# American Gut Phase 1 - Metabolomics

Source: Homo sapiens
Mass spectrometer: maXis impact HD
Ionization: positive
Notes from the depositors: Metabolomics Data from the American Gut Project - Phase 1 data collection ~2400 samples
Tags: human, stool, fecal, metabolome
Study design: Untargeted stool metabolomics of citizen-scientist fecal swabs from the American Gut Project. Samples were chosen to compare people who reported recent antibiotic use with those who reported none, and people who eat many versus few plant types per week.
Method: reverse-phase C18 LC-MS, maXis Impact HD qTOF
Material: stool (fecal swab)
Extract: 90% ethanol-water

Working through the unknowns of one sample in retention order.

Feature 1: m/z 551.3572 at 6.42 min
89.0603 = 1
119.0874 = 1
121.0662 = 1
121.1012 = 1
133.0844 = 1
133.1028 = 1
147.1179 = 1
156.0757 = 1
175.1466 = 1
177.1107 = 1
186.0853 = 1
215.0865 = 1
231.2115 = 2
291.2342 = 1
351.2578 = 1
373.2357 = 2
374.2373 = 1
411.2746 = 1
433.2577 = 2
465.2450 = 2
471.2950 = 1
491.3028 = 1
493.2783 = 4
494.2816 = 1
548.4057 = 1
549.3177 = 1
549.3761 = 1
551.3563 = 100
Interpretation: Tentative composition C31H51O8+. This scan alone may not settle the call.

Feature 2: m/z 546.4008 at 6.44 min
85.1021 = 8
87.0435 = 7 [C4H7O2+]
89.0597 = 29
121.0654 = 17 [C8H9O+]
131.0695 = 5 [C6H11O3+]
133.0862 = 29
161.1355 = 4
165.0918 = 15
166.0915 = 5
175.0969 = 4 [C8H15O4+]
177.1108 = 8
189.1657 = 4
209.1158 = 4 [C12H17O3+]
210.1184 = 5
221.1372 = 4
231.2114 = 8 [C17H27+]
247.2068 = 27
248.2101 = 5
291.2328 = 14 [C19H31O2+]
351.2481 = 6
403.2344 = 23 [C20H35O8+]
411.2719 = 8
471.2946 = 12
529.3732 = 72 [C29H53O8+ (NH3 lost)]
530.3792 = 23
531.3853 = 5
543.3355 = 5
546.3994 = 100 [precursor]
Interpretation: [M+NH4]+ of C29H52O8; a weak lead is CCCCCCCCCc1ccc(OCCOCCOCCOCCOCCOCCOCCO)cc1 or something close to it. Estimated probability 0.52.
Possible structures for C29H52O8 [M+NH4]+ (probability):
  CCCCCCC(C)(C)c1ccc(OCCOCCOCCOCCOCCOCCOCCO)cc1 21%
  CCCCCCCCCc1ccc(OCCOCCOCCOCCOCCOCCOCCO)cc1 12%
  something else 67%

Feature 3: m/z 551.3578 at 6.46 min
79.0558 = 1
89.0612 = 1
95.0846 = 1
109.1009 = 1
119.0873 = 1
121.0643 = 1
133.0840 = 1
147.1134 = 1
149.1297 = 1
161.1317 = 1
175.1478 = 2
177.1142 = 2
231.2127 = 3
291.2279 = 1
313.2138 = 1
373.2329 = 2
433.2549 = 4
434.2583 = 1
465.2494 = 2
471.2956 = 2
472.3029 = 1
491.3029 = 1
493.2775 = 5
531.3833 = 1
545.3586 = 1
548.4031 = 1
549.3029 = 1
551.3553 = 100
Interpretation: Tentative composition C31H51O8+. This scan alone may not settle the call.

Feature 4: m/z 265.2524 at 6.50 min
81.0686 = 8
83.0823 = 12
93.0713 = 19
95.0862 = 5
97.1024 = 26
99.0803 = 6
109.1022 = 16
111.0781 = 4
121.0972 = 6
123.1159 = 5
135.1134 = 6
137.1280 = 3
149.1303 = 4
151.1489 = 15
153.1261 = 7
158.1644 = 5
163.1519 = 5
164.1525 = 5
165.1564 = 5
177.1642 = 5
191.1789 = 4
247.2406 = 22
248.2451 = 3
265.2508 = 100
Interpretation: Composition C18H33O+; not identified further.

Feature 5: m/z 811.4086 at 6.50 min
133.0857 = 4 [C6H13O3+]
133.1015 = 3 [C10H13+]
161.1318 = 4 [C12H17+]
169.1015 = 3 [C13H13+]
451.2885 = 4 [C22H43O9+]
509.3237 = 4 [C32H45O5+]
511.3073 = 10
512.3063 = 3
571.3220 = 12 [C33H47O8+]
572.3257 = 5
629.3626 = 3
631.3449 = 11 [C35H51O10+]
632.3475 = 6
689.3820 = 3
691.3738 = 11
692.3740 = 3 [C37H56O12+•]
693.3706 = 3 [C33H57O15+]
749.4086 = 6 [C40H61O13+ (CH2O3 lost)]
751.3904 = 23 [C39H59O14+ (C2H4O2 lost)]
752.3951 = 7
807.4141 = 4
807.4933 = 4
807.9685 = 4
807.9947 = 4
808.4193 = 3
808.4996 = 4
809.4297 = 26
811.4112 = 100 [precursor]
Interpretation: Tentative composition C41H63O16+. This scan alone may not settle the call. Estimated probability 0.82.
Possible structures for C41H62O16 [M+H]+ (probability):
  CCOCC1C2(C)CCC3C(C)(C(OC(C)=O)C(OC(C)=O)C4(C)C3(O)CC(C)C3OC34C(=O)OC)C2C(OC(C)=O)C(OC(C)=O)C1(COC)C(C)OC(C)=O 5%
  CCOCC1(C(C)OC(C)=O)C(OC(C)=O)C(OC(C)=O)C2C(C)(CCC3C2(C)C(OC(C)=O)C(OC(C)=O)C2(C)C3(O)CC(C)C3OC32C(=O)OC)C1COC 5%
  something else 90%

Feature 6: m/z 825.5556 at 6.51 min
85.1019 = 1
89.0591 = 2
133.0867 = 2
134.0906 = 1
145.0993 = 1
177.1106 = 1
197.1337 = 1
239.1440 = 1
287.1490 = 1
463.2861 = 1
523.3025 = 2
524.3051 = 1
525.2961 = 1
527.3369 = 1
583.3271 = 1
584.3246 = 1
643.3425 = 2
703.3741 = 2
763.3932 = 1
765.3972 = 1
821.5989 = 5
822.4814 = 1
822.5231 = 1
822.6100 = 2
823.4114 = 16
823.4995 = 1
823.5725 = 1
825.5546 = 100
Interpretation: Tentative composition C40H82NaO15+. This ion alone may not settle the call.

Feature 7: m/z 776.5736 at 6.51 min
81.0693 = 2 [C6H9+]
83.0841 = 2
85.1015 = 5 [C6H13+]
87.0437 = 5 [C4H7O2+]
89.0595 = 27 [C4H9O2+]
90.0465 = 2
107.0701 = 3 [C4H11O3+]
111.1163 = 4 [C8H15+]
117.0917 = 5 [C6H13O2+]
121.0641 = 3 [C8H9O+]
133.0868 = 24
169.1943 = 7 [C12H25+]
177.1113 = 9 [C8H17O4+]
213.2184 = 2
221.1378 = 3 [C10H21O5+]
327.1992 = 2 [C14H31O8+]
361.1636 = 2 [C20H25O6+]
407.2040 = 2 [C22H31O7+]
472.2852 = 3
677.4801 = 2 [C36H69O11+ (C2H13NO3 lost)]
717.4197 = 3
759.5442 = 13 [C38H79O14+ (NH3 lost)]
760.5414 = 6 [C37H78NO14+ (CH4 lost)]
772.4814 = 3
773.4869 = 6
774.0134 = 3
774.4903 = 4
776.5754 = 100 [precursor]
Interpretation: Tentative composition C38H82NO14+. Likely class: Organooxygen compounds. Estimated probability 0.88.

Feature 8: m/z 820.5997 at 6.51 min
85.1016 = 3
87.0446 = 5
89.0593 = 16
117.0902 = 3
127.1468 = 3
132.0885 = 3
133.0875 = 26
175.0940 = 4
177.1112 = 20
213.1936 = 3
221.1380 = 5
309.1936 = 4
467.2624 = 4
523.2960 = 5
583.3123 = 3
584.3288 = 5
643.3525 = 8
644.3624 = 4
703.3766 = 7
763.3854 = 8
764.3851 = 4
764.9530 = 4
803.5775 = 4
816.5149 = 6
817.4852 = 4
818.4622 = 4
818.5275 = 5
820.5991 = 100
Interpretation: Tentative composition C40H86NO15+.
